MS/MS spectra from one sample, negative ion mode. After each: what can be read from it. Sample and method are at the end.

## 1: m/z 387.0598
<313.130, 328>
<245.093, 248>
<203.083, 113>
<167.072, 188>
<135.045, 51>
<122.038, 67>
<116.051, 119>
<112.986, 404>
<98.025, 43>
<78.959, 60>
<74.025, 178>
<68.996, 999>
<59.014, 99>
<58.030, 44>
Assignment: Small ions: 167.072 C9H11O3-, 116.051 C8H6N-, 74.025 C2H4NO2-, 59.014 C2H3O2-. Possible markers: 74.025 (glycinate). Formula: undetermined. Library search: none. The spectrum may be mixed. Elutes at 5.3 min. CE 60.

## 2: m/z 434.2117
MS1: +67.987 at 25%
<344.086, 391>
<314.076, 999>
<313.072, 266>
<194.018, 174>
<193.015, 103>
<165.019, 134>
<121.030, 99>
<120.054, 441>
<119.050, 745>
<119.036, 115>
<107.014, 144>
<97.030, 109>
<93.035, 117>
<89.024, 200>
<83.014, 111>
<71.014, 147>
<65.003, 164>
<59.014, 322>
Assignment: Small ions: 119.036 C4H7O4-, 97.030 C5H5O2-, 93.035 C6H5O-, 89.024 C3H5O3-, 83.014 C4H3O2-, 71.014 C3H3O2-, 59.014 C2H3O2-. Possible markers: 89.024 (lactate). Formula: undetermined. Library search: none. Elutes at 5.2 min. CE 60.

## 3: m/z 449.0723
<316.995, 730>
<316.023, 999> C15H8O8-•
<315.987, 369>
<298.984, 531>
<287.020, 371>
<273.005, 787>
<271.998, 393>
<271.025, 412>
<270.989, 833>
<269.982, 151>
<245.009, 400>
<244.001, 185>
<242.994, 275>
<216.007, 247>
<214.999, 177>
<187.004, 248>
<160.017, 335>
<132.022, 312>
Assignment: Tentatively Myricetin-3-O-xyloside, O=c1c(OC2OCC(O)C(O)C2O)c(-c2cc(O)c(O)c(O)c2)oc2cc(O)cc(O)c12 or a related isomer (C20H18O12, [M-H]-). Estimated probability 0.58. The spectrum may be mixed. Elutes at 5.6 min. CE 60.
Candidates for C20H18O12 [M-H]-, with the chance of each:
- Betmidin, O=c1c(OC2OC(CO)C(O)C2O)c(-c2cc(O)c(O)c(O)c2)oc2cc(O)cc(O)c12, p=9%
- Myricetin-3-O-xyloside, O=c1c(OC2OCC(O)C(O)C2O)c(-c2cc(O)c(O)c(O)c2)oc2cc(O)cc(O)c12, p=9%
- other, p=82%

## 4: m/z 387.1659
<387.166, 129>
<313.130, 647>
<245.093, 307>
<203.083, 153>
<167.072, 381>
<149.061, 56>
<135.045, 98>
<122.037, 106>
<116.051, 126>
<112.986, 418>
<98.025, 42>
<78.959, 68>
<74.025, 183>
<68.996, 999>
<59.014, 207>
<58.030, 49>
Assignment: Best ion formula, uncertain: C18H27O9-. This spectrum alone may not be enough to confirm it. Much of the strong signal is not assigned to this ion. The spectrum may be mixed. Elutes at 5.4 min. CE 60.

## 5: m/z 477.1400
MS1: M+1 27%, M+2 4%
<477.141, 999> precursor
<315.015, 145>
<314.006, 58>
<313.057, 518> C13H13O9-
<202.028, 55>
<174.032, 48>
<169.014, 657> C7H5O5-
<163.077, 75> C10H11O2-
<151.004, 141>
<125.024, 819> C6H5O3-
<124.017, 441> C6H4O3-•
<123.009, 301>
<107.014, 402>
<95.014, 56> C5H3O2-
<78.011, 95>
<71.014, 58> C3H3O2-
<67.019, 49> C4H3O-
<57.035, 383> C3H5O-
Assignment: Tentatively Lindleyin, CC(=O)CCc1ccc(OC2OC(COC(=O)c3cc(O)c(O)c(O)c3)C(O)C(O)C2O)cc1 or a related isomer (C23H26O11, [M-H]-). Estimated probability 0.52. Elutes at 5.4 min. CE 60.
Candidates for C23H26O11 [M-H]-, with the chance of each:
- Lindleyin, CC(=O)CCc1ccc(OC2OC(COC(=O)c3cc(O)c(O)c(O)c3)C(O)C(O)C2O)cc1, p=35%
- Isolindleyin, CC(=O)CCc1ccc(OC2OC(CO)C(O)C(O)C2OC(=O)c2cc(O)c(O)c(O)c2)cc1, p=7%
- other, p=58%

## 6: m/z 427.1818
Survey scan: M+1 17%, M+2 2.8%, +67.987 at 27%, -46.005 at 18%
<388.742, 55>
<381.177, 592> C16H29O10-
<249.135, 995> C11H21O6-
<205.114, 51>
<161.046, 147> C6H9O5-
<113.025, 175> C5H5O3-
<101.025, 379> C4H5O3-
<99.009, 89> C4H3O3-
<96.970, 625>
<85.030, 268> C4H5O2-
<83.014, 170> C4H3O2-
<78.959, 999>
<73.030, 211> C3H5O2-
<71.014, 338> C3H3O2-
<59.014, 437> C2H3O2-
<51.027, 44>
Assignment: The ion is C17H31O12-. Likely class: Fatty Acyls. Estimated probability 0.99. Elutes at 5.5 min. CE 60.

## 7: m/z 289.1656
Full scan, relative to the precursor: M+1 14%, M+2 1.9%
<245.083, 609>
<219.844, 527>
<191.056, 722> C7H11O6-
<156.876, 416>
<125.025, 443> C6H5O3-
<123.046, 540> C7H7O2-
<109.030, 999> C6H5O2-
<97.029, 376> C5H5O2-
<85.088, 367>
<83.014, 377> C4H3O2-
Assignment: Best ion formula, uncertain: C14H25O6-. Estimated probability 0.87. Elutes at 5.1 min. CE 60.

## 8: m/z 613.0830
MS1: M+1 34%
<567.237, 393>
<451.034, 196>
<313.058, 284>
<301.036, 290> C15H9O7-
<300.028, 421> C15H8O7-•
<299.020, 999>
<271.025, 770>
<255.031, 201>
<243.031, 321> C13H7O5-
<227.036, 246> C13H7O4-
<169.014, 415> C7H5O5-
<166.998, 187>
<151.004, 315>
<125.025, 401> C6H5O3-
<123.009, 389>
<107.014, 276>
<95.014, 196> C5H3O2-
<59.014, 355> C2H3O2-
Assignment: Best ion formula, uncertain: C28H21O16-. Estimated probability 0.61. Elutes at 5.5 min. CE 60.

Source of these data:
Sample origin: Quercus ilex
Instrument: Thermo Q Exactive Orbitrap
This injection: method: negative mode; treatment: combined stress (P. cinnamomi inoculation plus drought); time: day 12; material: leaf; chromatography: Reversed phase; ACQUITY UPLC BEH C18 (100 x 2.1mm,1.7um)
Title: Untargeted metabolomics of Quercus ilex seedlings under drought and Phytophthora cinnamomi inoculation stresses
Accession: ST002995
